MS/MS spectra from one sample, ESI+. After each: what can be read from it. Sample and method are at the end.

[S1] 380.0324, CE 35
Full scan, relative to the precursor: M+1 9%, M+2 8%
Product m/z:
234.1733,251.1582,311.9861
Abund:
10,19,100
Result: Reads as inorganic or metal-containing ion. A better scan would help confirm this. Confidence 0.78. It comes off at 13.6 min.

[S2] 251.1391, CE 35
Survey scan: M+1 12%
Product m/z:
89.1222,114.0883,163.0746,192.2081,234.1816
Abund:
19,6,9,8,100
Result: Tentative composition C13H19N2O3+. A better scan would help confirm this. Some main peaks are unassigned, so the spectrum may be mixed. It comes off at 13.6 min.

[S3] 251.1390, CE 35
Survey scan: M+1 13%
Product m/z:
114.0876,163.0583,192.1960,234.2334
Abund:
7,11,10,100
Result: Tentative composition C13H19N2O3+. A better scan would help confirm this. Some main peaks are unassigned, so the spectrum may be mixed. It comes off at 13.7 min.

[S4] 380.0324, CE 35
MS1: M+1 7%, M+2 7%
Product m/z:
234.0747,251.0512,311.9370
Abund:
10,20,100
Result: Reads as inorganic or metal-containing ion. A better scan would help confirm this. Confidence 0.78. It comes off at 13.7 min.

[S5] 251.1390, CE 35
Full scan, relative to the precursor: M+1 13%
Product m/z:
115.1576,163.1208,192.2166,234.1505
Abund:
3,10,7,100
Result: Tentative composition C13H19N2O3+. A better scan would help confirm this. Some main peaks are unassigned, so the spectrum may be mixed. It comes off at 13.7 min.

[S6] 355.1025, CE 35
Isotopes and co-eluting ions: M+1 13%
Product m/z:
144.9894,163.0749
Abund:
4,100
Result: Likely Chlorogenic Acid, O=C(C=Cc1ccc(O)c(O)c1)OC1CC(O)(C(=O)O)CC(O)C1O or a close isomer (C16H18O9, [M+H]+). A better scan would help confirm this. Confidence 0.81. It comes off at 13.7 min.
Peak formulas, by exact mass: 163.0749 C10H11O2+
Chance of each structure for C16H18O9 [M+H]+: Chlorogenic Acid, O=C(C=Cc1ccc(O)c(O)c1)OC1CC(O)(C(=O)O)CC(O)C1O 0.43 | Cryptochlorogenic acid, O=C(C=Cc1ccc(O)c(O)c1)OC1C(O)CC(O)(C(=O)O)CC1O 0.10 | 1-Caffeoylquinic acid, O=C(C=Cc1ccc(O)c(O)c1)OC1(C(=O)O)CC(O)C(O)C(O)C1 0.08 | O=C(C=Cc1ccc(O)c(O)c1)OC1CC(O)C(C(=O)O)C(O)C1O 0.03 | O=C(C=Cc1ccc(O)c(O)c1)OC(=O)C1(O)CC(O)C(O)C(O)C1 0.03 | not listed 0.33

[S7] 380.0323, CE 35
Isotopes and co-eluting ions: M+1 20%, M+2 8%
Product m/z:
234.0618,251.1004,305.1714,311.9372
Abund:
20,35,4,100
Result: Reads as inorganic or metal-containing ion. A better scan would help confirm this. Confidence 0.78. It comes off at 13.7 min.

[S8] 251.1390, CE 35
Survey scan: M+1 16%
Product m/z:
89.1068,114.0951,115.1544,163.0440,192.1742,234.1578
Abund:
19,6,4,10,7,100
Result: Tentative composition C13H19N2O3+. A better scan would help confirm this. Some main peaks are unassigned, so the spectrum may be mixed. It comes off at 13.7 min.

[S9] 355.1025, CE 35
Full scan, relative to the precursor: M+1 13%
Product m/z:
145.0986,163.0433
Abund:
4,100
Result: The ion is C16H19O9+. A better scan would help confirm this. It comes off at 13.7 min.

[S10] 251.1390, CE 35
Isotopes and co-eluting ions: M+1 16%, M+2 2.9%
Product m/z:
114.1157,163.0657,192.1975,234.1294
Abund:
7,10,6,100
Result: Tentative composition C13H19N2O3+. A better scan would help confirm this. Some main peaks are unassigned, so the spectrum may be mixed. It comes off at 13.7 min.

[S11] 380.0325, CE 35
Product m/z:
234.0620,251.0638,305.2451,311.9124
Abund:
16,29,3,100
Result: Reads as inorganic or metal-containing ion. A better scan would help confirm this. Confidence 0.78. The spectrum may be mixed. It comes off at 13.8 min.

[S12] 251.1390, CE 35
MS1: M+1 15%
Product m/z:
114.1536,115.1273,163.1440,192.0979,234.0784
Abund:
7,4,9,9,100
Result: Tentative composition C13H19N2O3+. A better scan would help confirm this. Some main peaks are unassigned, so the spectrum may be mixed. It comes off at 13.8 min.

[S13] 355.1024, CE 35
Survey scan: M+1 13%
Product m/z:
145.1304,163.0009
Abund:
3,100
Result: The ion is C16H19O9+. A better scan would help confirm this. Some main peaks are unassigned, so the spectrum may be mixed. It comes off at 13.8 min.

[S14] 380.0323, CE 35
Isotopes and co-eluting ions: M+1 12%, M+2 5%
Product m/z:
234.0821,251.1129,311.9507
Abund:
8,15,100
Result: Reads as inorganic or metal-containing ion. A better scan would help confirm this. Confidence 0.78. It comes off at 13.8 min.

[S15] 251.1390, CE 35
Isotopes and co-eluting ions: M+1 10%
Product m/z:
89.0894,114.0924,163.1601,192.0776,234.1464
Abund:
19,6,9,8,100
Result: Tentative composition C13H19N2O3+. A better scan would help confirm this. Some main peaks are unassigned, so the spectrum may be mixed. It comes off at 13.8 min.

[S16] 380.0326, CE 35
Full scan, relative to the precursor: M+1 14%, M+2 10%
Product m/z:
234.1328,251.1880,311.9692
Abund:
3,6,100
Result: Reads as inorganic or metal-containing ion. A better scan would help confirm this. Confidence 0.78. It comes off at 13.8 min.

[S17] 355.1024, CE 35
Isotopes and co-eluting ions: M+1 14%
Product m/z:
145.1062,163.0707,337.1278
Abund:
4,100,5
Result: The ion is C16H19O9+. A better scan would help confirm this. Some main peaks are unassigned, so the spectrum may be mixed. It comes off at 13.8 min.

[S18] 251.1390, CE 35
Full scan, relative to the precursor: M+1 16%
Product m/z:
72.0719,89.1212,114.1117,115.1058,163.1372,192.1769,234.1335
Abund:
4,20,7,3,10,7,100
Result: Tentative composition C13H19N2O3+. A better scan would help confirm this. Some main peaks are unassigned, so the spectrum may be mixed. It comes off at 13.8 min.

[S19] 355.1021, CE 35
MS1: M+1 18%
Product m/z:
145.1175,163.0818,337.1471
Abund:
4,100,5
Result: The ion is C16H19O9+. A better scan would help confirm this. It comes off at 13.8 min.

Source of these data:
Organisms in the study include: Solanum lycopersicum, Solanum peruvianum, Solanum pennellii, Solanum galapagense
MS platform: LTQ-FT (Thermo Fisher Scientific)
Sample: tissue: fruit; cultivar: LA0716; organism: Solanum pennellii
Dataset: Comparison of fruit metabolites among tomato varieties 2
